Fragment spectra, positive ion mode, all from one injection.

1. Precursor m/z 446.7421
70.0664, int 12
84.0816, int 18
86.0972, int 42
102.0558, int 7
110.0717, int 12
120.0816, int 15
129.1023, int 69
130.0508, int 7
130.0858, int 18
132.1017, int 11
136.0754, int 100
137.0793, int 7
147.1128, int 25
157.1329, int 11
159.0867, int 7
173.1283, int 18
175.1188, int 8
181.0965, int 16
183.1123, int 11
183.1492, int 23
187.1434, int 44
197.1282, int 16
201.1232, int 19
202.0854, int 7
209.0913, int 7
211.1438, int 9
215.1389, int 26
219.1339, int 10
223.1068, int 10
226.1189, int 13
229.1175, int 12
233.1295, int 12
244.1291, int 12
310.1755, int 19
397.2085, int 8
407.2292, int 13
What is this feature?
Fragments with one fitting formula: 173.1283 C8H17N2O2+, 147.1128 C6H15N2O2+, 132.1017 C6H14NO2+. RT = 165 s

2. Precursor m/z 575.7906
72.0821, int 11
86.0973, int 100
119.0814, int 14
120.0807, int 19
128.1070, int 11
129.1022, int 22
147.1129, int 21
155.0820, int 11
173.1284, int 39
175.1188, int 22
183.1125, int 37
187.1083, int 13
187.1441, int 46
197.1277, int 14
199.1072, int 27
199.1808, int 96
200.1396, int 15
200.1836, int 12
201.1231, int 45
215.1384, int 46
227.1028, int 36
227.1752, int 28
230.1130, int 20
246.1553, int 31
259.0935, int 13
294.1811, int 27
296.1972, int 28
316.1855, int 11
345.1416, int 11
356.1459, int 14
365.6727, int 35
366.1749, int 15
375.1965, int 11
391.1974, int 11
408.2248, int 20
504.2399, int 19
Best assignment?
Fragments with one fitting formula: 173.1284 C8H17N2O2+, 147.1129 C6H15N2O2+, 128.1070 C7H14NO+, 119.0814 C4H11N2O2+. RT = 166 s

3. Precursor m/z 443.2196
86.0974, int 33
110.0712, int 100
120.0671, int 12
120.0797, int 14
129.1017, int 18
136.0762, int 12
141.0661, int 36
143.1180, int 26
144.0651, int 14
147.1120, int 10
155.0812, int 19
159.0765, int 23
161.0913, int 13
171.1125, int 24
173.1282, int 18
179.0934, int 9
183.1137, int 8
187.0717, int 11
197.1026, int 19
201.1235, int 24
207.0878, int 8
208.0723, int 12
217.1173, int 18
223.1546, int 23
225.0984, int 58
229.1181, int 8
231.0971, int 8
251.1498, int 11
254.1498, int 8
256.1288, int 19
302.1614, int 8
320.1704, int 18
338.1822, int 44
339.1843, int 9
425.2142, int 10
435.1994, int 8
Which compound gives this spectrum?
Fragments with one fitting formula: 161.0913 C6H13N2O3+, 159.0765 C6H11N2O3+, 147.1120 C6H15N2O2+, 144.0651 C6H10NO3+, 143.1180 C7H15N2O+, 136.0762 C8H10NO+, 110.0712 C5H8N3+. RT = 166 s

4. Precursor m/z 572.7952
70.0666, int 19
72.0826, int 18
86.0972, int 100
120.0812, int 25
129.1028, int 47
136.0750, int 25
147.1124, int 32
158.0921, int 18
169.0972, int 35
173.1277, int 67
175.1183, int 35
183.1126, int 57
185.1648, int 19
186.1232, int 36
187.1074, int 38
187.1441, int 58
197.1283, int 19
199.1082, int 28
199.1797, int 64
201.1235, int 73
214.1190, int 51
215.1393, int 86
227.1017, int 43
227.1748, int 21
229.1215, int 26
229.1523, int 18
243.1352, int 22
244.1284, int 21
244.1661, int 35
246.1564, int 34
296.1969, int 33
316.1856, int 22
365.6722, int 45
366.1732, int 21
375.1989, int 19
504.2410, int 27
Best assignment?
Fragments with one fitting formula: 169.0972 C8H13N2O2+, 158.0921 C6H12N3O2+, 147.1124 C6H15N2O2+. RT = 167 s

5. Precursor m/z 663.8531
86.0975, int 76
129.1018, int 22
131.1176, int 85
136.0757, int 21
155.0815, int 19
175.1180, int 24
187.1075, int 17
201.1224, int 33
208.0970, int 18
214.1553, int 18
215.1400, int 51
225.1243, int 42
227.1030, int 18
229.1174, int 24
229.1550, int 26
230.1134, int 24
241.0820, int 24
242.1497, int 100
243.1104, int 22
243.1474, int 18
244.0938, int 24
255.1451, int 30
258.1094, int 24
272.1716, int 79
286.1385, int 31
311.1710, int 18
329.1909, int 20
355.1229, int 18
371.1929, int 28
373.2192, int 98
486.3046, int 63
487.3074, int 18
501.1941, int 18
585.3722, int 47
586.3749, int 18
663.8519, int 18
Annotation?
Fragments with one fitting formula: 155.0815 C7H11N2O2+, 136.0757 C8H10NO+. RT = 168 s

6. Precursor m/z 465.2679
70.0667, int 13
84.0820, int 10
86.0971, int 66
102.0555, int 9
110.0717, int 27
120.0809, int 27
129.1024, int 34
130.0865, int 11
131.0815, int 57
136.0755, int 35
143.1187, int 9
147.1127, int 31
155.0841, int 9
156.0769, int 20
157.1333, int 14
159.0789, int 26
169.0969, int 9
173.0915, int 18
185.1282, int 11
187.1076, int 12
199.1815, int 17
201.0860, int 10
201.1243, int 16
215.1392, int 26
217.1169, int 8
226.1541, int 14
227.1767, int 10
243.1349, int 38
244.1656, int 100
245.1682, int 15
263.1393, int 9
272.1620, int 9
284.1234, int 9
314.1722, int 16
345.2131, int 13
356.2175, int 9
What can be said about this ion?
Fragments with one fitting formula: 173.0915 C7H13N2O3+, 157.1333 C8H17N2O+, 147.1127 C6H15N2O2+, 136.0755 C8H10NO+, 131.0815 C5H11N2O2+, 130.0865 C6H12NO2+, 102.0555 C4H8NO2+, 86.0971 C5H12N+. RT = 169 s

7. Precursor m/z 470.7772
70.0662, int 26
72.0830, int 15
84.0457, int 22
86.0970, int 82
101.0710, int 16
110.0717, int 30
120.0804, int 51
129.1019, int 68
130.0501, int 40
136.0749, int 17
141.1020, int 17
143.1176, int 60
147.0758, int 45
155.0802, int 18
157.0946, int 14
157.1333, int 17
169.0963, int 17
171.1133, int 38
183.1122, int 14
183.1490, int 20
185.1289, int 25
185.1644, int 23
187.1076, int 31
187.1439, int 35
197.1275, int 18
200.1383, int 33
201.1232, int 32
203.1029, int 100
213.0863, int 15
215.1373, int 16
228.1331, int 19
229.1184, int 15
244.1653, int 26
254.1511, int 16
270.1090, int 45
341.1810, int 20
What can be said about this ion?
Fragments with one fitting formula: 147.0758 C5H11N2O3+, 143.1176 C7H15N2O+, 141.1020 C7H13N2O+, 130.0501 C5H8NO3+, 101.0710 C4H9N2O+, 86.0970 C5H12N+. RT = 171 s

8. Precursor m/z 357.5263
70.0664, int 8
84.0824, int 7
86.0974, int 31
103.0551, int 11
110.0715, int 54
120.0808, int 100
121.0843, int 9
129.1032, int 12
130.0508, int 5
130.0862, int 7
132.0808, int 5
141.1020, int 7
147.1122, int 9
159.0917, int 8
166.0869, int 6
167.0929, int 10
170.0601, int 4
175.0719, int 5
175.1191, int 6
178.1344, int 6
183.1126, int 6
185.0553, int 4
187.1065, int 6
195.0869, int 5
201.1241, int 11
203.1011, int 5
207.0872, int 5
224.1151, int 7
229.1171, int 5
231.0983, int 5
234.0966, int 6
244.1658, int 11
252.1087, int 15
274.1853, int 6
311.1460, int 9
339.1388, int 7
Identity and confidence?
Fragments with one fitting formula: 147.1122 C6H15N2O2+, 132.0808 C9H10N+, 130.0862 C6H12NO2+. RT = 181 s

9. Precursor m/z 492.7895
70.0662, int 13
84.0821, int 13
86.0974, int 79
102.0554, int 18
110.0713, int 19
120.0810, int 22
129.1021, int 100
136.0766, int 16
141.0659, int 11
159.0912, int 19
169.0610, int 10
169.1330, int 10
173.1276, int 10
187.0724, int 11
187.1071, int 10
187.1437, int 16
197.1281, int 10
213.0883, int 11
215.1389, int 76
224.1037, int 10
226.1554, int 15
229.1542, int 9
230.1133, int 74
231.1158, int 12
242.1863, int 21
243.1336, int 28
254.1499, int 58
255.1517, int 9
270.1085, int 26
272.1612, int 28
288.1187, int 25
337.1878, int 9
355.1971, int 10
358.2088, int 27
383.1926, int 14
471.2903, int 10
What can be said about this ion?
Fragments with one fitting formula: 159.0912 C10H11N2+, 141.0659 C6H9N2O2+, 102.0554 C4H8NO2+. RT = 182 s

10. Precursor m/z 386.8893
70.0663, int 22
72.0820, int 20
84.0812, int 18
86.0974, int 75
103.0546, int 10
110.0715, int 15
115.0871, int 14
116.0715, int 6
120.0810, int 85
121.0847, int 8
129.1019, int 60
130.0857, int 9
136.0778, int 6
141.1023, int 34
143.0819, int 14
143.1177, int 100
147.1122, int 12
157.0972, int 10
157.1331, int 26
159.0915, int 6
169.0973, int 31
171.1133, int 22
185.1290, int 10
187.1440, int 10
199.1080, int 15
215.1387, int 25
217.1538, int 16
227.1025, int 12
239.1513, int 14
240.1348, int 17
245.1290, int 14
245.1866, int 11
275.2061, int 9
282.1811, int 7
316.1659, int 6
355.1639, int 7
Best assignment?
Fragments with one fitting formula: 159.0915 C10H11N2+, 157.0972 C7H13N2O2+, 147.1122 C6H15N2O2+, 143.1177 C7H15N2O+, 141.1023 C7H13N2O+, 115.0871 C5H11N2O+, 103.0546 C8H7+, 84.0812 C5H10N+. RT = 183 s

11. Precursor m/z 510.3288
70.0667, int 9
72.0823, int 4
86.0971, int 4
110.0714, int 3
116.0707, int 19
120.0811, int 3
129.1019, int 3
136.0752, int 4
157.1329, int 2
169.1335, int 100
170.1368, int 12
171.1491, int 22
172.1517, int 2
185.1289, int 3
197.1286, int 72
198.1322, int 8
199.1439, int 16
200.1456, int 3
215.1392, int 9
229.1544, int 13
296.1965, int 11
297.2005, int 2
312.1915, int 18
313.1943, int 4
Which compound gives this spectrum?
[M+H]+ of C25H43N5O6; a weak lead is CC(C)C(N)C(=O)NC(C(=O)N1CCCC1C(=O)NC(C(=O)N1CCCC1C(=O)O)C(C)C)C(C)C or something close to it. Class: Polypeptides. RT = 185 s.
Ranked candidates for C25H43N5O6 [M+H]+: CC(C)C(N)C(=O)NC(C(=O)N1CCCC1C(=O)NC(C(=O)N1CCCC1C(=O)O)C(C)C)C(C)C: 0.69 | something else: 0.31
Peaks: m/z 312.1915 C15H26N3O4+ (C10H18N2O2 lost) | m/z 296.1965 C15H26N3O3+ | m/z 229.1544 C11H21N2O3+ | m/z 215.1392 C10H19N2O3+ | m/z 199.1439 C10H19N2O2+ | m/z 197.1286 C10H17N2O2+ | m/z 171.1491 C9H19N2O+ | m/z 169.1335 C9H17N2O+ | m/z 136.0752 C8H10NO+ | m/z 116.0707 C5H10NO2+

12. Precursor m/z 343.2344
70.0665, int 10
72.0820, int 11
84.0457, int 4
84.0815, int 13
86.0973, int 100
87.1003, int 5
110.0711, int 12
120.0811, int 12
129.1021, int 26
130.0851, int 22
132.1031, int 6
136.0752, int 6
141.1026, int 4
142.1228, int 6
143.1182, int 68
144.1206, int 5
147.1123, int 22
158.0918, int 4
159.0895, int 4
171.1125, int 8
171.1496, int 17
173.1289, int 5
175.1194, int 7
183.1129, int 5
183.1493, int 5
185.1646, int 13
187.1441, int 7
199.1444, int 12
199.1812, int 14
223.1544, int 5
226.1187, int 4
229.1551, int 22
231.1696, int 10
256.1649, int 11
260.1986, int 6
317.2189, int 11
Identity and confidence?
Fragments with one fitting formula: 171.1496 C9H19N2O+, 147.1123 C6H15N2O2+, 143.1182 C7H15N2O+, 142.1228 C8H16NO+, 110.0711 C5H8N3+, 84.0815 C5H10N+. RT = 185 s

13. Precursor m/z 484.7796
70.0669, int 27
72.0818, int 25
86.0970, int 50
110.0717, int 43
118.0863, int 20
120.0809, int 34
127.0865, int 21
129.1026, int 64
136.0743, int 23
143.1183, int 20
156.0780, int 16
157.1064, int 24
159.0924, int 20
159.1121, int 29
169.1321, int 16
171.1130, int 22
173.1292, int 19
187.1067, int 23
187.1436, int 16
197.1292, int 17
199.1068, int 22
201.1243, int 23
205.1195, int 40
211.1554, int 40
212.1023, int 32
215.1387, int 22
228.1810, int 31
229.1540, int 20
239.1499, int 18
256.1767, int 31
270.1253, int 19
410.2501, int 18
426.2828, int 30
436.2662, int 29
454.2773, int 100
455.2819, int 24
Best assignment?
Fragments with one fitting formula: 143.1183 C7H15N2O+, 127.0865 C6H11N2O+, 118.0863 C5H12NO2+, 86.0970 C5H12N+. RT = 186 s

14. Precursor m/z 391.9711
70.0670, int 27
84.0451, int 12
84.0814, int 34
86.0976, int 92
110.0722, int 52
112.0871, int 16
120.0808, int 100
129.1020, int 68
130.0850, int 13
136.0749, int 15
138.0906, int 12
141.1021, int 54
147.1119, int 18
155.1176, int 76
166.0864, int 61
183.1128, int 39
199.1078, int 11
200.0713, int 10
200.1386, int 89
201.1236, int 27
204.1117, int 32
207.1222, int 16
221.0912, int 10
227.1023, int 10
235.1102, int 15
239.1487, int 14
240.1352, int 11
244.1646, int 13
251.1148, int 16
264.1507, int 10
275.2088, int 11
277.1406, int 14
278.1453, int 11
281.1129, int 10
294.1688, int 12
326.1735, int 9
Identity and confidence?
Fragments with one fitting formula: 147.1119 C6H15N2O2+, 141.1021 C7H13N2O+, 84.0814 C5H10N+, 84.0451 C4H6NO+. RT = 192 s

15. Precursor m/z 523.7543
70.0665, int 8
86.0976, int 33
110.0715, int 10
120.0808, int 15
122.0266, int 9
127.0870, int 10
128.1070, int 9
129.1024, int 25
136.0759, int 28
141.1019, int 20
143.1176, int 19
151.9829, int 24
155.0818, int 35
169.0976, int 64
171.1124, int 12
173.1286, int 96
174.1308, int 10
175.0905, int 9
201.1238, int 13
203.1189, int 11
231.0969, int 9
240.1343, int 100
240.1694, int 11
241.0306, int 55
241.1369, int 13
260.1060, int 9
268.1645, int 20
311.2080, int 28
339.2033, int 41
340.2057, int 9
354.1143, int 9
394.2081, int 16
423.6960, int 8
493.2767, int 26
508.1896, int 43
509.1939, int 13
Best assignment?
Fragments with one fitting formula: 136.0759 C8H10NO+, 128.1070 C7H14NO+, 127.0870 C6H11N2O+. RT = 194 s

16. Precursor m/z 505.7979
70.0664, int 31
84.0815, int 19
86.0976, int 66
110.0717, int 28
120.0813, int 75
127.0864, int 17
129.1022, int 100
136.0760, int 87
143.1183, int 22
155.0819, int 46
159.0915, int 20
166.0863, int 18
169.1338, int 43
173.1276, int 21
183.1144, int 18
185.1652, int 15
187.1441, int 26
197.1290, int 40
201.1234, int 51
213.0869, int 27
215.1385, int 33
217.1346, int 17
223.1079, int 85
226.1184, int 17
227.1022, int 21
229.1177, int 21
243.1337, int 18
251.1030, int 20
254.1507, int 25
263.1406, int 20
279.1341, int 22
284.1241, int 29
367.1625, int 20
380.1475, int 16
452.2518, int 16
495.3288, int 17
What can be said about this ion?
Fragments with one fitting formula: 169.1338 C9H17N2O+, 159.0915 C10H11N2+, 143.1183 C7H15N2O+, 136.0760 C8H10NO+, 127.0864 C6H11N2O+, 84.0815 C5H10N+. RT = 197 s

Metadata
Organism: Mus musculus
Mass spectrometer: impact
Study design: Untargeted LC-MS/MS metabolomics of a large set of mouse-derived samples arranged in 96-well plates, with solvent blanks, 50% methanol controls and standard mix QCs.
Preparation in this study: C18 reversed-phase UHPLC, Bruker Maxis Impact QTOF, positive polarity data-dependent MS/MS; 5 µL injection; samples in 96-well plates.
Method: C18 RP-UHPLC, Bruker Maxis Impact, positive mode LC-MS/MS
